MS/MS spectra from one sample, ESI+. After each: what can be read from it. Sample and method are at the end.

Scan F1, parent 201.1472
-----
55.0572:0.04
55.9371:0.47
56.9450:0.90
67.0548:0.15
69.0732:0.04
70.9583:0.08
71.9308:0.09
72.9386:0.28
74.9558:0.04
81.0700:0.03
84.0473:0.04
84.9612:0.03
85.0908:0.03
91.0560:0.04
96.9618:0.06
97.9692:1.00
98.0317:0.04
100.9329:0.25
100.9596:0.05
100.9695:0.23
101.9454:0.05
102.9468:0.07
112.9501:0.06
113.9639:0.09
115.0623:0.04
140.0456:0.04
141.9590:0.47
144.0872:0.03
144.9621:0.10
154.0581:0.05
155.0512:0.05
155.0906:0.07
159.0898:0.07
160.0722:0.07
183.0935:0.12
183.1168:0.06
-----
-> Likely inorganic or metal-containing ion. Estimated probability 0.80. RT = 1607 s

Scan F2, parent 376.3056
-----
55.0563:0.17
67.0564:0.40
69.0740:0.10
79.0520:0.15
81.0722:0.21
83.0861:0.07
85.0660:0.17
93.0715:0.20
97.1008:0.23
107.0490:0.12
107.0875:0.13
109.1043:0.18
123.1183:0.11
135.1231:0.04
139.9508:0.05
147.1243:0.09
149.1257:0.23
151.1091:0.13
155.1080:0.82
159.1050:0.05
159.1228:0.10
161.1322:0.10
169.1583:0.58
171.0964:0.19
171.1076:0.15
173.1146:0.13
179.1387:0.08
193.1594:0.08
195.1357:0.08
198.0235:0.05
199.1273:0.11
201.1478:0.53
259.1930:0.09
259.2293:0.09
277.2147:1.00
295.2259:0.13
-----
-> Best ion formula, uncertain: C20H42NO5+. This scan alone may not settle the call. RT = 1594 s

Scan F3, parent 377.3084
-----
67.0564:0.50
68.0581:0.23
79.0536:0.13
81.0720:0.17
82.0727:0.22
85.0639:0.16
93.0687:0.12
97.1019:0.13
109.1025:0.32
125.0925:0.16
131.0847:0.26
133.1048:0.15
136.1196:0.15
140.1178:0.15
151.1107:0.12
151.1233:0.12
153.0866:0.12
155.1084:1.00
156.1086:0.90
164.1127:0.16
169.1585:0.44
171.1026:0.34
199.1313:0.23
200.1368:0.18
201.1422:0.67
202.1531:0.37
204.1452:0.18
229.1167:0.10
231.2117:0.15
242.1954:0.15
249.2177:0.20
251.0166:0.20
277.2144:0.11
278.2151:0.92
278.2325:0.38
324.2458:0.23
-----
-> Best ion formula, uncertain: C20H42NO5+. The selected precursor is its M+1 isotope peak. RT = 1595 s

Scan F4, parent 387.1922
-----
83.0498:0.03
175.0146:0.68
227.0405:0.03
231.0789:0.08
275.0669:0.15 C13H11N2O5+
331.1293:1.00 C17H19N2O5+
387.1954:0.16 C21H27N2O5+ (precursor)
-----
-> Best ion formula, uncertain: C21H27N2O5+. Estimated probability 0.75. RT = 1609 s

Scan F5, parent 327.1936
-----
77.0424:0.04
80.9750:0.15
98.9839:1.00
152.0622:0.22 C12H8+•
153.0711:0.20 C12H9+
174.9905:0.21
215.0267:0.21
233.0379:0.14
250.9871:0.06
251.0456:0.18
327.1924:0.55 C19H28NaO3+ (precursor)
-----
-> Best ion formula, uncertain: C19H28NaO3+. Estimated probability 0.51. RT = 1603 s

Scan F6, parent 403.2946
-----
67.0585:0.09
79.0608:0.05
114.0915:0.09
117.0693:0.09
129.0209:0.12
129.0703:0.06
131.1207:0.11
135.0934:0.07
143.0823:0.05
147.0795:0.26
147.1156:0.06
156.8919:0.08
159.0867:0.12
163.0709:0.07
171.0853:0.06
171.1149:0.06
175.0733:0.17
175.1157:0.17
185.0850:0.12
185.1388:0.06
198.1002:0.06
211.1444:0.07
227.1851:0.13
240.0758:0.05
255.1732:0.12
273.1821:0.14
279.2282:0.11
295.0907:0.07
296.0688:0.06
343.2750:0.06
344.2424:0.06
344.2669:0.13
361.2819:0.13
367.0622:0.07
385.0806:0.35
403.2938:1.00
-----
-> Best ion formula, uncertain: C24H39N2O3+. RT = 1602 s

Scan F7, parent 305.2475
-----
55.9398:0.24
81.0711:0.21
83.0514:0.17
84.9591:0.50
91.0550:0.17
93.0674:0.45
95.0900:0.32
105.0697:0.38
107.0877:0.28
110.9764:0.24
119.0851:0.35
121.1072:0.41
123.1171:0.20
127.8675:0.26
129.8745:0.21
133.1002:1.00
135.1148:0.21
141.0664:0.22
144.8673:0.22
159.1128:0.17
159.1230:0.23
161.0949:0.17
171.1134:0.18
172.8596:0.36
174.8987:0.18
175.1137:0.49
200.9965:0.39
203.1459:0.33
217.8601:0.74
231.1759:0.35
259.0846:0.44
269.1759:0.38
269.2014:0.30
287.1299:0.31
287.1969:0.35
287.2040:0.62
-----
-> The ion is C20H33O2+. RT = 1600 s

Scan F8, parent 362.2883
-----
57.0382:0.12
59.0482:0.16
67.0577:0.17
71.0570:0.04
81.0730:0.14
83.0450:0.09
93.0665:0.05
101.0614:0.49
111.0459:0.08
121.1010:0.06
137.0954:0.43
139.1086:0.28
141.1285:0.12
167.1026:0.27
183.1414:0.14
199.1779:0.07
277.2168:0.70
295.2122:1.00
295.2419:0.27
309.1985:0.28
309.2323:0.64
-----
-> Best ion formula, uncertain: C19H40NO5+. This scan alone may not settle the call. RT = 1604 s

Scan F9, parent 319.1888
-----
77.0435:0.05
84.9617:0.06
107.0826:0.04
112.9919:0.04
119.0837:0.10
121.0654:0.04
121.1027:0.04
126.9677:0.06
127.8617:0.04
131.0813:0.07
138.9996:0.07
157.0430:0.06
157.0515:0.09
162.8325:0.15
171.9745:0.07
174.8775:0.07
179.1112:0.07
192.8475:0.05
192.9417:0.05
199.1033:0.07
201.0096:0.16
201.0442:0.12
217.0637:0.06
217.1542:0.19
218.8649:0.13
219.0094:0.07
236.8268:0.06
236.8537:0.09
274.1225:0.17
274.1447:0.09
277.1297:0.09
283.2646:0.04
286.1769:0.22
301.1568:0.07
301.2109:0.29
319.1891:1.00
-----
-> Small ions: 131.0813 C5H11N2O2+, 121.0654 C8H9O+. RT = 1622 s

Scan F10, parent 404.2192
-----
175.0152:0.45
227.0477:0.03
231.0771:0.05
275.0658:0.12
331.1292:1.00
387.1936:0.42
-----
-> Likely metal adduct ion. Estimated probability 0.57. RT = 1609 s

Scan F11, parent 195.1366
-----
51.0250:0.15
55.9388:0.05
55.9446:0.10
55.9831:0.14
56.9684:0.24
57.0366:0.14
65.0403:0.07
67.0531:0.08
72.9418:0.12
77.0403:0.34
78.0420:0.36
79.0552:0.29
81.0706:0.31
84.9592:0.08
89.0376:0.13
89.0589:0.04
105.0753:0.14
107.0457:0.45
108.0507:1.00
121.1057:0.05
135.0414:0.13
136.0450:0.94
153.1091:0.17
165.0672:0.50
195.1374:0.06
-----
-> Unassigned. RT = 1599 s

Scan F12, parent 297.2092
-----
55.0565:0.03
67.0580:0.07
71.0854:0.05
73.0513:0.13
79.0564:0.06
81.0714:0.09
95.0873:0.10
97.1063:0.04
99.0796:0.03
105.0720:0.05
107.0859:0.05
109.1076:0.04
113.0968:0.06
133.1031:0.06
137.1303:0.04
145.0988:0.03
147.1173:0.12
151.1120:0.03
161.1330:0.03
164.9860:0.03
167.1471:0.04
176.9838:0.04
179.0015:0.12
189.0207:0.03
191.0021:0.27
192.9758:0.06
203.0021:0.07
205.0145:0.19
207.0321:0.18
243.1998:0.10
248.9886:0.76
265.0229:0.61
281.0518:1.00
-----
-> Small ions: 147.1173 C11H15+, 107.0859 C8H11+, 71.0854 C5H11+. RT = 1623 s

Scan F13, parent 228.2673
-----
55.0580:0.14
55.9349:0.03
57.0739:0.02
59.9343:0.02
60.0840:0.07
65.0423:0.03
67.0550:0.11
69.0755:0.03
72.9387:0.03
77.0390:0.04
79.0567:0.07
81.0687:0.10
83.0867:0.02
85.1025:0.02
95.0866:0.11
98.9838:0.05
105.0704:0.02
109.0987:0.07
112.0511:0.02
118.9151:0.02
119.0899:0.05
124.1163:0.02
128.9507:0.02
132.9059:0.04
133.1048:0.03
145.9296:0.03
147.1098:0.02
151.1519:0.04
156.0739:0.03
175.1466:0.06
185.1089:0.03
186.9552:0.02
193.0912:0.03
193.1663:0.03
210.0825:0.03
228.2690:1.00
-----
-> Best ion formula, uncertain: C15H34N+. RT = 1607 s

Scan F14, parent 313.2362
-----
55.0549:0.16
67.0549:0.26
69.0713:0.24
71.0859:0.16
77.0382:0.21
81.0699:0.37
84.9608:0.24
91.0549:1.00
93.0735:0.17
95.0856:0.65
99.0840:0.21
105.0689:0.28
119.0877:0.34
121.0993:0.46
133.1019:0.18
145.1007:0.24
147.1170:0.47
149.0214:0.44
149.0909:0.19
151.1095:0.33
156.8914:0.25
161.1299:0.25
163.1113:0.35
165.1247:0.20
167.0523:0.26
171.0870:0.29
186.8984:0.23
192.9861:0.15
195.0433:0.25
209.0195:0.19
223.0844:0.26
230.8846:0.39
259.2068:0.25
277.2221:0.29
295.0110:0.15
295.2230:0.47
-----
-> Likely formula C18H32O4 ([M+H]+, ion C18H33O4+). RT = 1617 s

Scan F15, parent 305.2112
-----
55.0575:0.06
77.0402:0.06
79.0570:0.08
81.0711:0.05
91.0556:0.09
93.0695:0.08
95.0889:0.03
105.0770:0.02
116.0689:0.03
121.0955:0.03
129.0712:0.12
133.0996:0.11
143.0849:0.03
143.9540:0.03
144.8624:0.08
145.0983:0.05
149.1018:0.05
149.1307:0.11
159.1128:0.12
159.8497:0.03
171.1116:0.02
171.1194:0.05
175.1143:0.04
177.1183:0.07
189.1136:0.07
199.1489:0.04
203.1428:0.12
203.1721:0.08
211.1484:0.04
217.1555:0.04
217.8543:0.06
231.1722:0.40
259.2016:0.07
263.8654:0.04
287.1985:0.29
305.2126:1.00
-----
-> Small ions: 129.0712 C10H9+, 93.0695 C7H9+, 81.0711 C6H9+. RT = 1603 s

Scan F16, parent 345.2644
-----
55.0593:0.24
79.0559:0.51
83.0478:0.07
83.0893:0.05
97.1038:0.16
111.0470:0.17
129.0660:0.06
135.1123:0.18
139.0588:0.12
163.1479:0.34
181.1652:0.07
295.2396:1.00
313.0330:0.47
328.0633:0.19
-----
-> Small ions: 135.1123 C5H15N2O2+, 129.0660 C5H9N2O2+. RT = 1603 s

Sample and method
Source given for the study: vinegar
Mass spectrometer: Agilent 5977B,  TripleTOF5600
Sample: material: commercial vinegar
Title: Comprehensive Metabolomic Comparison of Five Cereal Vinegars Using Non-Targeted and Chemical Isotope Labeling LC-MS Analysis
